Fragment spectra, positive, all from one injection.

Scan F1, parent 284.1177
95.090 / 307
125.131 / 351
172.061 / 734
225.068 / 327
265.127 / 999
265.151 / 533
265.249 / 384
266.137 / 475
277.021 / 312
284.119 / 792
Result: Low-mass fragments fit 125.131 C9H17+. No formula scored well. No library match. Retention 146 s.

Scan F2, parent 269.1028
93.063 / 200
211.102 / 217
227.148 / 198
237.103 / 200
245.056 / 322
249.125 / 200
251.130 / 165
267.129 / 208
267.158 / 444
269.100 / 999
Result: No formula scored well. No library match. Retention 204 s.

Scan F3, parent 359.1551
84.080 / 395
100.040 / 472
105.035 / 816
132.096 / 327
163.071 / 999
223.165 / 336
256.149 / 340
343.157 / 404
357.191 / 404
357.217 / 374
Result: Low-mass fragments fit 100.040 C4H6NO2+, 84.080 C5H10N+. Commonly read as 84.080 (lysine or pipecolate immonium), though other structures fit. No formula scored well. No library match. Retention 218 s.

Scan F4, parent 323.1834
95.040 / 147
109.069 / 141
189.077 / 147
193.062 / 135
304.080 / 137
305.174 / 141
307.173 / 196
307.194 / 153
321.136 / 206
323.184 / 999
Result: Ion formula probably C18H27O5+. This spectrum alone may not be enough to confirm it. Some main peaks are unassigned, so the spectrum may be mixed. Retention 259 s.

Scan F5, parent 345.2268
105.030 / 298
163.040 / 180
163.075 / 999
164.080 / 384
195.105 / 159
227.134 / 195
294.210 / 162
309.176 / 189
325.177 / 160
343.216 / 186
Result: Ion formula probably C18H33O6+. This spectrum alone may not be enough to confirm it. Some main peaks are unassigned, so the spectrum may be mixed. Retention 269 s.

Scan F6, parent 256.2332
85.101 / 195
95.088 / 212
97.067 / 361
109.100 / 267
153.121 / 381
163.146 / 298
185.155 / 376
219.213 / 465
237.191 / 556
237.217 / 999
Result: Ion formula probably C16H31O2+. What was isolated is the M+1 isotope of that ion. Retention 345 s.

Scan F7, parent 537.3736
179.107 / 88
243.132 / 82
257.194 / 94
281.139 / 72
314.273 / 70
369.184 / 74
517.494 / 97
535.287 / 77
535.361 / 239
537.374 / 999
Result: No formula scored well. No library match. Retention 470 s.

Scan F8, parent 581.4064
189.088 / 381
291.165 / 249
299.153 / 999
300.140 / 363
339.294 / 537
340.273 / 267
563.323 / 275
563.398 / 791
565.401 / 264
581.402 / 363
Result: Losses from the precursor: H2O to 563.398. Tentative formulas, best first: C31H57N4O4S+, score 0.13. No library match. Retention 474 s.

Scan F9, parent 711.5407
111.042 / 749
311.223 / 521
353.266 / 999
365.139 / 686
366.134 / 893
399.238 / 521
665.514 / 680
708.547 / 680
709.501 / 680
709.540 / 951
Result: Ion formula probably C41H75O9+. Another ion of the same compound would help confirm this. Retention 529 s.

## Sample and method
Organism or sample type: Homo sapiens
Acquired on: maXis
Study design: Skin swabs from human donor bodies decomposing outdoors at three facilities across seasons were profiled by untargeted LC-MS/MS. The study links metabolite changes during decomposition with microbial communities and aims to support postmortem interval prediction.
Treatment: decomposition of donor body outdoors
Clinical group: deceased
Method: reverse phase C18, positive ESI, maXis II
Material: skin swab
Extract: 80% methanol
Data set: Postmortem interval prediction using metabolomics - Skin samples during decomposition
